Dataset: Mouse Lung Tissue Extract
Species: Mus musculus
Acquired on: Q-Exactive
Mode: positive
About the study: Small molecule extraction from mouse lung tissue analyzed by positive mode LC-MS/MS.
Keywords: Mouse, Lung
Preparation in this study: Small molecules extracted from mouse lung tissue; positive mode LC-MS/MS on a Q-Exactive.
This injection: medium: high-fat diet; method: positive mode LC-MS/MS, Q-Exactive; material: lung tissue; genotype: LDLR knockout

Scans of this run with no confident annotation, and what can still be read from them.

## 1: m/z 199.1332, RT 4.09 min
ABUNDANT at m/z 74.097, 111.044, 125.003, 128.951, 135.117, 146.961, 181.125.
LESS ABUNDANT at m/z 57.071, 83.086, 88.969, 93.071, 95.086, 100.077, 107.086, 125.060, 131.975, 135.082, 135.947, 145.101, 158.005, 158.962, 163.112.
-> Likely formula C11H18O3 ([M+H]+, ion C11H19O3+). Much of the strong signal is not assigned to this ion.

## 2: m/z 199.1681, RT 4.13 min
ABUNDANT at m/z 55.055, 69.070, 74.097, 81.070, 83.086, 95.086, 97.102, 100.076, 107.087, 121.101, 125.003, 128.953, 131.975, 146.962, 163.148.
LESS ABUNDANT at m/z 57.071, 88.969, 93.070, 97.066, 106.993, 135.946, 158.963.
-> Ion formula C12H23O2+; adduct and structure open. Much of the strong signal is not assigned to this ion.

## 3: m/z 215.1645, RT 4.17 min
ABUNDANT at m/z 69.070 [C5H9+], 81.070 [C6H9+], 83.086 [C6H11+], 95.086 [C7H11+], 109.101 [C8H13+], 215.164 [C12H23O3+ (precursor)].
LESS ABUNDANT at m/z 67.055 [C5H7+], 74.097, 93.071 [C7H9+], 96.090, 97.102 [C7H13+], 105.071 [C8H9+], 121.101 [C9H13+], 151.150, 161.133 [C12H17+], 176.939.
LOW ABUNDANCE at m/z 56.965, 71.050 [C4H7O+], 85.066 [C5H9O+], 97.066 [C6H9O+], 133.103, 155.072.
-> Likely formula C12H22O3 ([M+H]+, ion C12H23O3+). This scan alone may not settle the call.

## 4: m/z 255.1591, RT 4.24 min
ABUNDANT at m/z 195.138 [C12H19O2+].
LESS ABUNDANT at m/z 57.070 [C4H9+], 95.086 [C7H11+], 109.101 [C8H13+], 125.096 [C8H13O+], 137.098, 139.076 [C8H11O2+], 149.133 [C11H17+], 151.150, 167.143 [C11H19O+], 191.146, 196.142, 232.932, 255.163.
LOW ABUNDANCE at m/z 193.162.
-> Likely formula C14H22O4 ([M+H]+, ion C14H23O4+).

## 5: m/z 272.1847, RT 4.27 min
ABUNDANT at m/z 195.138 [C12H19O2+], 255.159 [C14H23O4+].
LESS ABUNDANT at m/z 57.071 [C4H9+], 70.066, 81.071 [C6H9+], 84.960, 88.076, 106.086, 109.066 [C7H9O+], 109.102 [C8H13+], 139.077, 149.133 [C11H17+], 151.149 [C11H19+], 157.102 [C12H13+], 192.913, 196.142, 200.986, 203.110, 213.164, 231.175, 256.166, 256.264.
-> Best ion formula, uncertain: C14H26NO4+.

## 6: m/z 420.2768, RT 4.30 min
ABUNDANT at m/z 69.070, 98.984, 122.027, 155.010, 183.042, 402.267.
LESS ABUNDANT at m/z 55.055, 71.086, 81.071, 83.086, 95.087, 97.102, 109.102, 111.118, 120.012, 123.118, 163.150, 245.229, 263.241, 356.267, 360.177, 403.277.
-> Likely formula C21H41NO5S ([M+H]+, ion C21H42NO5S+).

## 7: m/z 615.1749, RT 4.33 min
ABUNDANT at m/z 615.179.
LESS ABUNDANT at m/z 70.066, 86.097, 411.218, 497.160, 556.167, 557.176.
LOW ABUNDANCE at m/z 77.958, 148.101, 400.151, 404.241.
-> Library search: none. Formula: undetermined. By mass alone: 86.097 C5H12N+, 70.066 C4H8N+.

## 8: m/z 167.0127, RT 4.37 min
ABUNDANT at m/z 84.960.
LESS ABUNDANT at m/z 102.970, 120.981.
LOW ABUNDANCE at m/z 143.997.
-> Likely inorganic or metal-containing ion.

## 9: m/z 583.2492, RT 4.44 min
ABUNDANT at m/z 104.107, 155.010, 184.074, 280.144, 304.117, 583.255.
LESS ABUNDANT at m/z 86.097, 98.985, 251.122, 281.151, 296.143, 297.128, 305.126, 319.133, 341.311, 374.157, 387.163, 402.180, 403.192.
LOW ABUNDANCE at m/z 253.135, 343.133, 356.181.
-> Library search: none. Formula: undetermined. By mass alone: 104.107 C5H14NO+, 86.097 C5H12N+.

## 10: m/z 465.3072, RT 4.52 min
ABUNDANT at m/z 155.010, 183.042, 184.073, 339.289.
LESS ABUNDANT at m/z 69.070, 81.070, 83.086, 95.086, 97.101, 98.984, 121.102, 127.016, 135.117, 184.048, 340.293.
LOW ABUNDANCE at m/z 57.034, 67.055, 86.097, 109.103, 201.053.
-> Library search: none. Formula: undetermined. By mass alone: 135.117 C10H15+, 121.102 C9H13+, 97.101 C7H13+, 95.086 C7H11+, 83.086 C6H11+, 81.070 C6H9+, 69.070 C5H9+.

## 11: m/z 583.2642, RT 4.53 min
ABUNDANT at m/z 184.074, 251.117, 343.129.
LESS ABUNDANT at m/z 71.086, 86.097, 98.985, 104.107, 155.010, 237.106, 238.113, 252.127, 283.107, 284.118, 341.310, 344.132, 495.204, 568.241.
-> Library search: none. Tentative formulas, best first: C24H44N2O12P+ 0.08. By mass alone: 104.107 C5H14NO+, 86.097 C5H12N+, 71.086 C5H11+.

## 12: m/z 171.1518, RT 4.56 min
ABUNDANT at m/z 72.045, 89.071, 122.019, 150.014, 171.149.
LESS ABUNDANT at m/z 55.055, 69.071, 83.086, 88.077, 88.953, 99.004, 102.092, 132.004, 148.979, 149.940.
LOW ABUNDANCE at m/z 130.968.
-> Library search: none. Formula: undetermined. By mass alone: 102.092 C5H12NO+, 88.077 C4H10NO+, 69.071 C5H9+, 55.055 C4H7+.

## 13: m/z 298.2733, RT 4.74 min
ABUNDANT at m/z 280.263 [C18H34NO+].
LESS ABUNDANT at m/z 55.055 [C4H7+], 56.050 [C3H6N+], 67.055 [C5H7+], 69.070 [C5H9+], 79.054 [C6H7+], 81.070 [C6H9+], 82.065 [C5H8N+], 83.086 [C6H11+], 93.070 [C7H9+], 95.086 [C7H11+], 97.101 [C7H13+], 109.101 [C8H13+], 121.101 [C9H13+], 250.253 [C17H32N+], 262.252 [C18H32N+], 280.234, 281.266.
LOW ABUNDANCE at m/z 107.087 [C8H11+].
-> A weak lead: SPB 18:2;O2, C18H35NO2, [M+H]+.

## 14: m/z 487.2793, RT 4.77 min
ABUNDANT at m/z 148.998 [C2H7NaO4P+], 487.280 [C23H45NaO7P+ (precursor)].
LESS ABUNDANT at m/z 69.071 [C5H9+], 81.070 [C6H9+], 83.086 [C6H11+], 184.075, 339.294, 395.214 [C16H37NaO7P+].
LOW ABUNDANCE at m/z 68.994 [CH2NaO2+], 93.070 [C7H9+], 95.086 [C7H11+], 104.108, 109.103, 129.846, 155.013, 176.994, 219.017, 313.036, 332.719, 429.208.
-> [M+Na]+ of C23H45O7P; a weak lead is CCCCCCCCC=CCCCCCCCC(=O)OCC(O)COP(=O)(O)OCC or something close to it. Likely class: Glycerophospholipids.
Structure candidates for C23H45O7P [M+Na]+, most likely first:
  CCCCCCCCC=CCCCCCCCC(=O)OCC(O)COP(=O)(O)OCC 44%
  CCCCCCCCC=CCCCCCCCC(=O)OCC(O)COP(=O)(OC)OC 12%
  CCCCCCCCC=CCCCCCCCC(=O)OC(CO)COP(=O)(O)OCC (in silico) 3%
  none of these 41%

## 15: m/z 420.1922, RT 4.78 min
ABUNDANT at m/z 155.010, 183.042, 360.170 [C22H22N3O2+], 387.158 [C23H21N3O3+•], 402.181 [C24H24N3O3+], 405.168 [C23H23N3O4+•], 406.171, 420.192 [C24H26N3O4+ (precursor)].
LESS ABUNDANT at m/z 98.984, 239.121, 251.122, 344.146, 345.148 [C23H21O3+], 346.158, 359.163, 361.174, 388.161, 390.153, 403.185.
LOW ABUNDANCE at m/z 377.179, 404.165.
-> Likely formula C24H25N3O4 ([M+H]+, ion C24H26N3O4+). This scan alone may not settle the call.

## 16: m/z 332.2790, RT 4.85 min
ABUNDANT at m/z 95.086 [C7H11+], 135.117 [C10H15+], 191.180.
LESS ABUNDANT at m/z 57.070 [C4H9+], 59.050 [C3H7O+], 69.070 [C5H9+], 83.086 [C6H11+], 93.070 [C7H9+], 97.065 [C6H9O+], 107.086 [C8H11+], 109.101 [C8H13+], 119.086 [C9H11+], 121.101 [C9H13+], 125.096 [C8H13O+], 136.120, 149.133 [C11H17+], 153.127 [C10H17O+], 192.183, 209.190.
LOW ABUNDANCE at m/z 81.070 [C6H9+], 107.070 [C4H11O3+], 111.081 [C7H11O+].
-> Likely formula C18H34O4 ([M+NH4]+, ion C18H38NO4+).
Structure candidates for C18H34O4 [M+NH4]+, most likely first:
  CC(C)CC(C)(C#CC(C)(CC(C)C)OCCO)OCCO 29%
  none of these 71%

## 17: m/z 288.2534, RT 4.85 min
ABUNDANT at m/z 95.086 [C7H11+], 109.101 [C8H13+], 135.117 [C10H15+], 153.127 [C10H17O+].
LESS ABUNDANT at m/z 57.070 [C4H9+], 59.050 [C3H7O+], 69.070 [C5H9+], 81.070 [C6H9+], 83.086 [C6H11+], 88.076, 93.070 [C7H9+], 96.089, 97.065 [C6H9O+], 106.086, 107.086 [C8H11+], 111.081 [C7H11O+], 121.101 [C9H13+], 125.096 [C8H13O+], 136.121, 149.133 [C11H17+], 191.180 [C14H23+], 209.190 [C14H25O+].
-> Likely formula C16H30O3 ([M+NH4]+, ion C16H34NO3+).
Structure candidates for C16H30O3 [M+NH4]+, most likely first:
  7-(2-hydroxyethoxy)-2,4,7,9-tetramethyldec-5-yn-4-ol, CC(C)CC(C)(O)C#CC(C)(CC(C)C)OCCO 18%
  none of these 82%

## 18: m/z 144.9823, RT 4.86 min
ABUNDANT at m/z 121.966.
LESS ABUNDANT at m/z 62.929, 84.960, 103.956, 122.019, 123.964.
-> Likely inorganic or metal-containing ion.

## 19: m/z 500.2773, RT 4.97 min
ABUNDANT at m/z 62.060 [C2H8NO+], 67.055 [C5H7+], 79.054 [C6H7+], 81.070 [C6H9+], 91.054 [C7H7+], 93.070 [C7H9+], 95.086 [C7H11+], 119.086 [C9H11+], 131.086 [C10H11+], 264.268 [C18H34N+], 359.258 [C23H35O3+], 361.274 [C23H37O3+].
LESS ABUNDANT at m/z 87.044 [C4H7O2+], 104.107 [C5H14NO+], 105.070 [C8H9+], 107.086 [C8H11+], 117.070 [C9H9+], 121.101 [C9H13+], 129.055 [C6H9O3+], 133.101 [C10H13+], 140.069, 360.261.
-> Best ion formula, uncertain: C25H43NO7P+.

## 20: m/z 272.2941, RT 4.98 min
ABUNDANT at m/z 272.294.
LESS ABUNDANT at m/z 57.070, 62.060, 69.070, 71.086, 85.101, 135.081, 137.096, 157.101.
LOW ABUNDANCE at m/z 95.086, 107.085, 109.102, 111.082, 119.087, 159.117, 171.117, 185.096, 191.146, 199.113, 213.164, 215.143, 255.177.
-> Best ion formula, uncertain: C17H38NO+.

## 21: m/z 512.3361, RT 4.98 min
ABUNDANT at m/z 104.107 [C5H14NO+], 184.073 [C5H15NO4P+].
LESS ABUNDANT at m/z 86.096 [C5H12N+], 105.110, 125.000 [C2H6O4P+], 341.305 [C21H41O3+], 512.335 [C24H51NO8P+ (precursor)].
-> A weak lead: LPC 16:0;O, C24H50NO8P, [M+H]+.

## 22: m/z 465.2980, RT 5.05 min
ABUNDANT at m/z 155.010 [C3H8O5P+], 183.042 [C5H12O5P+], 339.289 [C21H39O3+].
LESS ABUNDANT at m/z 69.070 [C5H9+], 81.070 [C6H9+], 83.086 [C6H11+], 95.086 [C7H11+], 97.101 [C7H13+], 98.984 [H4O4P+], 109.101 [C8H13+], 127.016 [C2H8O4P+], 184.045, 201.053 [C5H14O6P+], 340.293.
LOW ABUNDANCE at m/z 67.055 [C5H7+], 121.101 [C9H13+].
-> [M+H]+ of C23H45O7P; a weak lead is CCCCCCCCC=CCCCCCCCC(=O)OCC(O)COP(=O)(O)OCC or something close to it. Likely class: Glycerophospholipids.
Structure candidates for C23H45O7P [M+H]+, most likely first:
  CCCCCCCCC=CCCCCCCCC(=O)OCC(O)COP(=O)(O)OCC 46%
  CCCCCCCCC=CCCCCCCCC(=O)OCC(O)COP(=O)(OC)OC 10%
  none of these 44%
